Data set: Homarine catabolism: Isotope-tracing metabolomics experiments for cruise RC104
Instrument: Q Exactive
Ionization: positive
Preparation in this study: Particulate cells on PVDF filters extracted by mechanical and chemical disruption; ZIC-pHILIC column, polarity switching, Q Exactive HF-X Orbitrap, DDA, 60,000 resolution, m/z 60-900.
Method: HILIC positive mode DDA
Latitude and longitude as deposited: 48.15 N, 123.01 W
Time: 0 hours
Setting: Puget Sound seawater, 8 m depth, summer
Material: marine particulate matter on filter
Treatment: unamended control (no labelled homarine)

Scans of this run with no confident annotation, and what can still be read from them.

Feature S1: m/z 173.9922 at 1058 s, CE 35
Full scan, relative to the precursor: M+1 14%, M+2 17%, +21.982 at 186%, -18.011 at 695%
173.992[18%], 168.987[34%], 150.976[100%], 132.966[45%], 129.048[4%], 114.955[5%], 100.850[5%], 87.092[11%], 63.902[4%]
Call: Likely inorganic or metal-containing ion.

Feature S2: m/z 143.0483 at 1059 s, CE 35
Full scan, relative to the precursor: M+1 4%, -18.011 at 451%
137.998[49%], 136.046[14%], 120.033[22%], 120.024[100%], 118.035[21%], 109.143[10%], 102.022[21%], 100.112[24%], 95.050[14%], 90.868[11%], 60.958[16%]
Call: Fragments with one fitting formula: 95.050 C6H7O+.

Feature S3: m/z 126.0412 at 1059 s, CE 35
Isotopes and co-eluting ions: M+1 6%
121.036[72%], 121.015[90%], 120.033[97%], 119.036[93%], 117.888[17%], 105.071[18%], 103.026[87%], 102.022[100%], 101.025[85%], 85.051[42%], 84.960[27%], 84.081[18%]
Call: No confident match or formula.

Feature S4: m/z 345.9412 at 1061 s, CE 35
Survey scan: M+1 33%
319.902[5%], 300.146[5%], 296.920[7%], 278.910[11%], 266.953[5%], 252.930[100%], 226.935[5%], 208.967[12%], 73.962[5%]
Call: Likely inorganic or metal-containing ion.

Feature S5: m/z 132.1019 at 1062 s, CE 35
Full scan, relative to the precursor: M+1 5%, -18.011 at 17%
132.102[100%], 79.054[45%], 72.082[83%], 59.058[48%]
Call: C6H14NO2+; most likely C6H13NO2 as [M+H]+. No structure assigned.
Fragment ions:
132.102 C6H14NO2+ precursor
79.054 C6H7+ (loss of 2 H2O + NH3)
72.082 C4H10N+ (loss of C2H4O2)

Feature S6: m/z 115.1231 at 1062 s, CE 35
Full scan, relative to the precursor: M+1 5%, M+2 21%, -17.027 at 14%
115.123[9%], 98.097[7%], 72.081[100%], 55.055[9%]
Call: C6H15N2+; most likely C6H14N2 as [M+H]+. No structure assigned.
Structure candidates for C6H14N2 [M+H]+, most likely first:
2,4,5-trimethylimidazolidine, CC1NC(C)C(C)N1, p=0.05
2-methyl-1,3-diazepane, CC1NCCCCN1, p=0.04
N'-ethenylbutane-1,4-diamine, C=CNCCCCN, p=0.04
2-(aziridin-1-yl)-2-methylpropan-1-amine, CC(C)(CN)N1CC1, p=0.03
something else, p=0.84
Fragment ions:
115.123 C6H15N2+ precursor
98.097 C6H12N+ (loss of NH3)
72.081 C4H10N+ (loss of C2H5N)
55.055 C4H7+ (loss of C2H8N2)

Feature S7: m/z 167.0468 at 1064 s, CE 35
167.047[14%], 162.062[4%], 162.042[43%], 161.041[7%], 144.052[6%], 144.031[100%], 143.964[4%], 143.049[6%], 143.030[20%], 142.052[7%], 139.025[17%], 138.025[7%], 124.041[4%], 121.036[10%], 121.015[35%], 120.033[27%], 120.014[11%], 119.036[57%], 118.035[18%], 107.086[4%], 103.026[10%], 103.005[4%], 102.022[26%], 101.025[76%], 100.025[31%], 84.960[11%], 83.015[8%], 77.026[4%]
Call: Ion formula probably C5H12O4P+. This ion alone may not settle the call. Some main peaks are unassigned, so the spectrum may be mixed. The spectrum may be mixed.

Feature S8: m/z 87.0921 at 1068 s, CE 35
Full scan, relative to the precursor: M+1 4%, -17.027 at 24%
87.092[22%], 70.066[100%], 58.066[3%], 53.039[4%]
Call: C4H11N2+; most likely C4H10N2 as [M+H]+. No structure assigned.
Structure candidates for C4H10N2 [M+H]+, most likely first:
2-methylprop-1-ene-1,1-diamine, CC(C)=C(N)N, p=0.11
1-imino-2-methylpropan-2-amine, CC(C)(N)C=N, p=0.04
but-3-ene-1,1-diamine, C=CCC(N)N, p=0.04
2-(methylideneamino)propan-2-amine, C=NC(C)(C)N, p=0.04
pyrrolidin-3-amine, NC1CCNC1, p=0.03
something else, p=0.74
Fragment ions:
87.092 C4H11N2+ precursor
70.066 C4H8N+ (loss of NH3)

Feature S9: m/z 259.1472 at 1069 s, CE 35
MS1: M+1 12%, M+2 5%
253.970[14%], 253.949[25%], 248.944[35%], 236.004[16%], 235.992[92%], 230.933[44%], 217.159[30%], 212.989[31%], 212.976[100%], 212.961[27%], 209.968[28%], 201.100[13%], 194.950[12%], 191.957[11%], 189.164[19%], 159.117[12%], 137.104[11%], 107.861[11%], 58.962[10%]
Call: Likely inorganic or metal-containing ion.

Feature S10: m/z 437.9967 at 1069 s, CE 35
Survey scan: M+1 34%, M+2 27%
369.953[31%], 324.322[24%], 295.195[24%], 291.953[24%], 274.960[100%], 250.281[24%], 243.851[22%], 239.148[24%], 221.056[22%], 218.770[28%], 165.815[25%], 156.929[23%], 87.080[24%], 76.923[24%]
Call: Likely inorganic or metal-containing ion.

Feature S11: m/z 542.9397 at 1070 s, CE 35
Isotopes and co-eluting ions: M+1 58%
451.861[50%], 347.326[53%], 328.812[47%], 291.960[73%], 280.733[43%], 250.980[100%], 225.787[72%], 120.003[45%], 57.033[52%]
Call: Likely inorganic or metal-containing ion.

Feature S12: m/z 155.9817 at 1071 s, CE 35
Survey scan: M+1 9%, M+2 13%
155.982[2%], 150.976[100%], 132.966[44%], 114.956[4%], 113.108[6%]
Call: Likely inorganic or metal-containing ion.

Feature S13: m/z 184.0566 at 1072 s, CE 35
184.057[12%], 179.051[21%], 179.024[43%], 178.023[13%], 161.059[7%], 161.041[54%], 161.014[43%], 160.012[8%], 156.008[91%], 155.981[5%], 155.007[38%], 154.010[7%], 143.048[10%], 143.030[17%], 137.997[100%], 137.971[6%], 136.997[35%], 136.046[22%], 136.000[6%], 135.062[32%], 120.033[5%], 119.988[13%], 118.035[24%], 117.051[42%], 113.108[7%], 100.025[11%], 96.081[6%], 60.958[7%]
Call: Not annotated. The spectrum may be mixed.

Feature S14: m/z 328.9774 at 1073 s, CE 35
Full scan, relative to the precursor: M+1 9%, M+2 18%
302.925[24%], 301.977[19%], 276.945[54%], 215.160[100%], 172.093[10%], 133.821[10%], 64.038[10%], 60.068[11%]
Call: Likely inorganic or metal-containing ion. This scan alone may not settle the call.

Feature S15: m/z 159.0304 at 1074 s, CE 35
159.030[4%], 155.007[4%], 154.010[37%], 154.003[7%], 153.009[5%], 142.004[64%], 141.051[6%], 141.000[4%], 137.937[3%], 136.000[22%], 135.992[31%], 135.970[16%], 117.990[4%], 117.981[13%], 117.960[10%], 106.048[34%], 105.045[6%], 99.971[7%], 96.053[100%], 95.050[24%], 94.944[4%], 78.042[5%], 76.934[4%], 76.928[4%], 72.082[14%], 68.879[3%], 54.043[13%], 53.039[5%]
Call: Ion formula C6H8NO2S+; adduct and structure open. The selected precursor is its M+1 isotope peak. The spectrum may be mixed.
